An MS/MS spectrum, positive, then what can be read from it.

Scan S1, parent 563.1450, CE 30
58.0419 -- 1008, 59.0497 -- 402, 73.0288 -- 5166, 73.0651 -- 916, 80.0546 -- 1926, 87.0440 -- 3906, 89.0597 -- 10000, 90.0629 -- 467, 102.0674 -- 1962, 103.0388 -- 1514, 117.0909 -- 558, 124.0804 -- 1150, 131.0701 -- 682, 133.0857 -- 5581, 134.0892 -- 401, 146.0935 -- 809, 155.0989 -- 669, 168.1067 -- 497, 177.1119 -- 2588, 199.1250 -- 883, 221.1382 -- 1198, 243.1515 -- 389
By mass alone: 131.0701 C6H11O3+, 117.0909 C6H13O2+, 103.0388 C4H7O3+, 89.0597 C4H9O2+, 87.0440 C4H7O2+, 73.0651 C4H9O+, 73.0288 C3H5O2+. The spectrum may be mixed. Eluted at 11.1 min.

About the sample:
Mass spectrometer: Thermo Scientific Q Exactive Plus
